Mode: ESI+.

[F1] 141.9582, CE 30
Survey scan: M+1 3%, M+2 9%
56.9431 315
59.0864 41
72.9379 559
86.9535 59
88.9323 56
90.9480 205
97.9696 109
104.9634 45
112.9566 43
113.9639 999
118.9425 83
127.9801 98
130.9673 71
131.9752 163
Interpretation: Reads as inorganic or metal-containing ion. Confidence 0.80. It comes off at 15.6 min.

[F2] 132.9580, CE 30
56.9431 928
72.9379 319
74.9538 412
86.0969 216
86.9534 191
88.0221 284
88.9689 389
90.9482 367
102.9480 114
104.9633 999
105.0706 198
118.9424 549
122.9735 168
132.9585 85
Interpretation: Reads as inorganic or metal-containing ion. Confidence 0.80. It comes off at 15.6 min.

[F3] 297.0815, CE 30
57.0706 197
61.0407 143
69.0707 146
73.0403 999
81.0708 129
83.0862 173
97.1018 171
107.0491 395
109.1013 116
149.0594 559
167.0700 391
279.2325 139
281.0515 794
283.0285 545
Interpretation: By mass alone: 83.0862 C6H11+, 73.0403 C2H5N2O+, 57.0706 C4H9+. It comes off at 15.5 min.

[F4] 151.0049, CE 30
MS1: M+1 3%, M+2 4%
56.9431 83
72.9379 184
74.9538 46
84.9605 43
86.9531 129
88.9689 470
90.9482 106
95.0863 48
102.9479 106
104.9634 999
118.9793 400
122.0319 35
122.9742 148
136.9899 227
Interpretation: Reads as inorganic or metal-containing ion. Confidence 0.80. It comes off at 15.6 min.

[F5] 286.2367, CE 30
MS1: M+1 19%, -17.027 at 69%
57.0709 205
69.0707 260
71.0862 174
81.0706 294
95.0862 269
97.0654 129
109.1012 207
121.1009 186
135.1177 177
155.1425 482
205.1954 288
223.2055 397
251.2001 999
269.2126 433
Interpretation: Ion C16H32NO3+, likely [M+NH4]+ of C16H28O3; structure open. Confidence 0.95. It comes off at 15.6 min.

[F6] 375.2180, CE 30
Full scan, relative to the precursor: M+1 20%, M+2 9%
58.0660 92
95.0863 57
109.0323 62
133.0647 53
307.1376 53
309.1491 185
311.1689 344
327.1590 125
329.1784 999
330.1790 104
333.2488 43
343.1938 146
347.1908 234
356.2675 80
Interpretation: Neutral losses: CH4O to 343.1938, C2H6O to 329.1784. By mass alone: 95.0863 C7H11+. It comes off at 15.6 min.

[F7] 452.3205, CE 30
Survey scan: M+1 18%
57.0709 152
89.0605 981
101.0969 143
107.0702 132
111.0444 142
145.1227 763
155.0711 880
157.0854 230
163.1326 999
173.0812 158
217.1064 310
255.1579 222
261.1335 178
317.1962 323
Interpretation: Peaks explained: 163.1326 C8H19O3+, 89.0605 C4H9O2+. Likely Bis[2-(2-butoxyethoxy)ethyl] hexandioate, CCCCOCCOCCOC(=O)CCCCC(=O)OCCOCCOCCCC (C22H42O8, [M+NH4]+). Confidence 0.70. It comes off at 15.5 min.
Ranked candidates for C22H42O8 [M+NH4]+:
- Bis[2-(2-butoxyethoxy)ethyl] hexandioate, CCCCOCCOCCOC(=O)CCCCC(=O)OCCOCCOCCCC, p=0.70
- bis[2-(2-butoxyethoxy)ethyl] 2-propylpropanedioate, CCCCOCCOCCOC(=O)C(CCC)C(=O)OCCOCCOCCCC, p=0.03
- other, p=0.27

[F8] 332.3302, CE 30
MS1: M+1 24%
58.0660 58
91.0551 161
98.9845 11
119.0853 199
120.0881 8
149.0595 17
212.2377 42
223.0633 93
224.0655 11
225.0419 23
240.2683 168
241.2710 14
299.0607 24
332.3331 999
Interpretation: Fragments: 119.0853 C9H11+, 91.0551 C7H7+. Tentative composition C23H42N+. Confidence 0.79. It comes off at 15.7 min.
Ranked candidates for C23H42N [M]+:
- dodecyl-[(4-ethylphenyl)methyl]-dimethylazanium, CCCCCCCCCCCC[N+](C)(C)Cc1ccc(CC)cc1, p=0.27
- Benzyl-dimethyl-tetradecylammonium, CCCCCCCCCCCCCC[N+](C)(C)Cc1ccccc1, p=0.08
- dodecyl-dimethyl-(1-phenylpropan-2-yl)azanium, CCCCCCCCCCCC[N+](C)(C)C(C)Cc1ccccc1, p=0.06
- other, p=0.59

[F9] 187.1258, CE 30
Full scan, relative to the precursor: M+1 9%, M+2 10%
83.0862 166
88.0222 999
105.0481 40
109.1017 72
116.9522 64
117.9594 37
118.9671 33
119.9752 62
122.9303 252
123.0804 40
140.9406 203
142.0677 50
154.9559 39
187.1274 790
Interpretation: Fragments: 109.1017 C8H13+, 105.0481 C3H9N2S+, 88.0222 C3H6NS+, 83.0862 C6H11+. [M+H]+ of C9H18N2S; best candidate, uncertain: 3-cyclohexyl-1,1-dimethylthiourea, CN(C)C(=S)NC1CCCCC1. Confidence 0.62. It comes off at 15.6 min.
Ranked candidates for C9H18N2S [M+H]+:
- 3-cyclohexyl-1,1-dimethylthiourea, CN(C)C(=S)NC1CCCCC1, p=0.62
- other, p=0.38

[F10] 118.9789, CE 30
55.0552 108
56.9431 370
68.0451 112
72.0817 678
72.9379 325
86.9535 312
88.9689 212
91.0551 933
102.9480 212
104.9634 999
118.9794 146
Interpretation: Reads as inorganic or metal-containing ion. Confidence 0.80. It comes off at 15.6 min.

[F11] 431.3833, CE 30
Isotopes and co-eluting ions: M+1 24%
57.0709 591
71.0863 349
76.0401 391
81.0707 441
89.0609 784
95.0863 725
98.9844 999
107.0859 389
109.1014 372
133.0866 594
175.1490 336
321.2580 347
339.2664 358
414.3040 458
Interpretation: Tentative composition C24H51N2O4+. This spectrum alone may not be enough to confirm it. Confidence 0.53. It comes off at 15.5 min.

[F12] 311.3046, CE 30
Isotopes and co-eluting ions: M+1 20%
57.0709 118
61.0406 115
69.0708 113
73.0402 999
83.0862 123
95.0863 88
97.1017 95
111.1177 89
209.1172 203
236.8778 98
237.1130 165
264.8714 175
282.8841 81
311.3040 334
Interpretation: Fragments: 83.0862 C6H11+, 73.0402 C2H5N2O+, 57.0709 C4H9+. Tentative composition C19H39N2O+. Confidence 0.56. It comes off at 15.5 min.
Ranked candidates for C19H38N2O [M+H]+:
- [(Z)-octadec-9-enyl]urea, CCCCCCCCC=CCCCCCCCCNC(N)=O, p=0.20
- other, p=0.80

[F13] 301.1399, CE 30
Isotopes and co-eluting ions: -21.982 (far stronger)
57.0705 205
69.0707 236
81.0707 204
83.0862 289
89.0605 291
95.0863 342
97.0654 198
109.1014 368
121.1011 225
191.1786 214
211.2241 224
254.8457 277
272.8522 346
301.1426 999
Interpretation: Tentative composition C16H22NaO4+. A better scan would help confirm this. Confidence 0.80. It comes off at 15.6 min.

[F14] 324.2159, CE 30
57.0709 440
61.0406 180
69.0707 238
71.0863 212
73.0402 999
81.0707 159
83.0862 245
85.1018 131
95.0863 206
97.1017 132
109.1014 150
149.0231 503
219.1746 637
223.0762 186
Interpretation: Assigned ions: 219.1746 C15H23O+, 149.0231 C8H5O3+, 83.0862 C6H11+, 57.0709 C4H9+. Tentative composition C18H30NO4+. Confidence 0.56. It comes off at 15.6 min.

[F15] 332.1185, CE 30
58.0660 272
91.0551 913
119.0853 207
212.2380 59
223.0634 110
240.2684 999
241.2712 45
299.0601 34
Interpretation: Reads as siloxane background ion. A better scan would help confirm this. Confidence 0.93. The spectrum may be mixed. It comes off at 15.6 min.

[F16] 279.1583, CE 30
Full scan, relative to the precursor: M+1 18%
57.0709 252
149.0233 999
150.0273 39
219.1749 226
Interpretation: Main product ions: 149.0233 C8H5O3+, 57.0709 C4H9+. [M+H]+ of C16H22O4; a weak lead is Dibutyl phthalate, CCCCOC(=O)c1ccccc1C(=O)OCCCC or something close to it. Class: Benzene and substituted derivatives. Confidence 0.55. It comes off at 15.6 min.
Ranked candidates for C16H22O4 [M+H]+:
- Dibutyl phthalate, CCCCOC(=O)c1ccccc1C(=O)OCCCC, p=0.55
- Diisobutyl phthalate, CC(C)COC(=O)c1ccccc1C(=O)OCC(C)C, p=0.11
- other, p=0.34

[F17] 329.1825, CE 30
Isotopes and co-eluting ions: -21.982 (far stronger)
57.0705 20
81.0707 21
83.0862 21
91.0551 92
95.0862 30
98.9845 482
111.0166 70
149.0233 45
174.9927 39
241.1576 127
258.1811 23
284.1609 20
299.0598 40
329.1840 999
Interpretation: Peaks explained: 241.1576 C15H22NaO+, 149.0233 C8H5O3+, 111.0166 C2H4N2NaO2+, 95.0862 C7H11+, 91.0551 C7H7+, 81.0707 C6H9+. Ion C17H26N2NaO3+, likely [M+Na]+ of C17H26N2O3; structure open. Confidence 0.79. It comes off at 15.7 min.

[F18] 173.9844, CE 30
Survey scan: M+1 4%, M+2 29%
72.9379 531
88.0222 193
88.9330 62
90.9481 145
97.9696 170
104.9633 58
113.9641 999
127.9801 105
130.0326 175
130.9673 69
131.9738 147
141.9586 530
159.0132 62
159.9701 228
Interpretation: Reads as inorganic or metal-containing ion. Confidence 0.80. It comes off at 15.6 min.

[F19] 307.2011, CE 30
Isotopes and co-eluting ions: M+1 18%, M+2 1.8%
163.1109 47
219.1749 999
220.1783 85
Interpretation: Ion C17H27N2O3+, likely [M+H]+ of C17H26N2O3; structure open. Another ion of the same compound would help confirm this. Confidence 0.73. It comes off at 15.7 min.

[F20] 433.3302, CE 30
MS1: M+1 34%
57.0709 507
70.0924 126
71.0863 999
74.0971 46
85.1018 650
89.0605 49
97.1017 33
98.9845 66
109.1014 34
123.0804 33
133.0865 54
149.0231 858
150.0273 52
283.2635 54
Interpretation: Assigned ions: 149.0231 C8H5O3+, 85.1018 C6H13+, 71.0863 C5H11+, 57.0709 C4H9+. Ion C27H45O4+, likely [M+H]+ of C27H44O4; structure open. Class: Benzene and substituted derivatives. Confidence 0.90. It comes off at 15.7 min.
Ranked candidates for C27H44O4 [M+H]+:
- CC(C)CCCCCCCOC(=O)c1ccccc1C(=O)OCCCCCCC(C)C, p=0.14
- 2-O-decyl 1-O-nonyl benzene-1,2-dicarboxylate, CCCCCCCCCCOC(=O)c1ccccc1C(=O)OCCCCCCCCC, p=0.09
- other, p=0.77

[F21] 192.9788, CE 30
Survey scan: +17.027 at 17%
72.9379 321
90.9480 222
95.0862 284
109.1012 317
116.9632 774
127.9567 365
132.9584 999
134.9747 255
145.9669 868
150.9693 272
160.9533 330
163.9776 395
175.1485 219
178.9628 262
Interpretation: Reads as inorganic or metal-containing ion. Confidence 0.80. It comes off at 15.7 min.

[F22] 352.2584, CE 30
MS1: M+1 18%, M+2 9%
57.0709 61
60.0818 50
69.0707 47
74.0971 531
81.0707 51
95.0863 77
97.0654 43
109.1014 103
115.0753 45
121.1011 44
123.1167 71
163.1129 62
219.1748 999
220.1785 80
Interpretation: Candidate ion formulas, none certain: C19H34N3O3+ 0.78. If right, neutral C19H33N3O3, [M+H]+. Assuming C19H34N3O3+: peaks explained: 219.1748 C15H23O+, 74.0971 C4H12N+. It comes off at 15.6 min.

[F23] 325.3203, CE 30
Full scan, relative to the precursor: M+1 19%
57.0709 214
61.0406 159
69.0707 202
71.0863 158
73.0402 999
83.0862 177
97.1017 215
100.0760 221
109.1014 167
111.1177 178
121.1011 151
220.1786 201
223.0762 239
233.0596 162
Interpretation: Candidate ion formulas, none certain: C20H41N2O+ 0.53. If right, neutral C20H40N2O, [M+H]+. By mass alone: 100.0760 C5H10NO+, 97.1017 C7H13+, 73.0402 C2H5N2O+. It comes off at 15.5 min.

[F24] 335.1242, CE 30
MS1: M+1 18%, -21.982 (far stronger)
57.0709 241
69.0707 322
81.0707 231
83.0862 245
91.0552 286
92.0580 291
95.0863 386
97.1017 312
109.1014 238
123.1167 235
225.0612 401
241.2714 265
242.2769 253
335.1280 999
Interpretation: Composition C19H20NaO4+; not identified further. Class: Benzene and substituted derivatives. Another ion of the same compound would help confirm this. Confidence 0.98. It comes off at 15.6 min.

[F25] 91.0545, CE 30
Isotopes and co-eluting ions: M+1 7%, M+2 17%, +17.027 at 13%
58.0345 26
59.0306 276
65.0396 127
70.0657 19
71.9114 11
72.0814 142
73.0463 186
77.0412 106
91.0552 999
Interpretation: No confident match or formula. It comes off at 15.6 min.

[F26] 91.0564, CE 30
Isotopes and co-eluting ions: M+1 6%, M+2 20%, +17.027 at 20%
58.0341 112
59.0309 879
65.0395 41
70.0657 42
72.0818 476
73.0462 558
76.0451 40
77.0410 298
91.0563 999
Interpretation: Neutral losses: H2O to 73.0462, CH4O to 59.0309. It comes off at 15.5 min.

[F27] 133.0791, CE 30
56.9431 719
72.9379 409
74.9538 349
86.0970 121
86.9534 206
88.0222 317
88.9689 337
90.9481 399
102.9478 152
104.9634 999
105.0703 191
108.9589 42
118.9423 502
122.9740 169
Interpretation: Reads as inorganic or metal-containing ion. Confidence 0.80. The spectrum may be mixed. It comes off at 15.5 min.

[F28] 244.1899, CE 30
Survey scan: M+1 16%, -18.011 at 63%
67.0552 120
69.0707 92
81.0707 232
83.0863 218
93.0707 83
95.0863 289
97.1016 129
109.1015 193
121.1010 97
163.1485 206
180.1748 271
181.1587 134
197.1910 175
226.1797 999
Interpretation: Assigned ions: 180.1748 C12H22N+, 95.0863 C7H11+, 81.0707 C6H9+. Ion C13H26NO3+, likely [M+H]+ of C13H25NO3; structure open. Class: Fatty Acyls. Confidence 0.95. It comes off at 15.6 min.
Ranked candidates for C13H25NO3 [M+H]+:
- 13-amino-13-oxotridecanoic acid, NC(=O)CCCCCCCCCCCC(=O)O (in silico), p=0.21
- other, p=0.79

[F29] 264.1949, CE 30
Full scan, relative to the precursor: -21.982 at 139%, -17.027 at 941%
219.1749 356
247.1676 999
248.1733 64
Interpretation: Composition C16H26NO2+; not identified further. Another ion of the same compound would help confirm this. It comes off at 15.7 min.

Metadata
Source: Homo sapiens
Instrument: Agilent 6545 QTOF
Preparation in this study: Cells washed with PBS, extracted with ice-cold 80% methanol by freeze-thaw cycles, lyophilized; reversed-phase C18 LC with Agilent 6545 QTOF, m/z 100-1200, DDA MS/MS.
Extract: 80% methanol
Genotype: KDM2B knockdown (shKDM2B)
Material: breast cancer cells
Strain: MDA-MB-231
Run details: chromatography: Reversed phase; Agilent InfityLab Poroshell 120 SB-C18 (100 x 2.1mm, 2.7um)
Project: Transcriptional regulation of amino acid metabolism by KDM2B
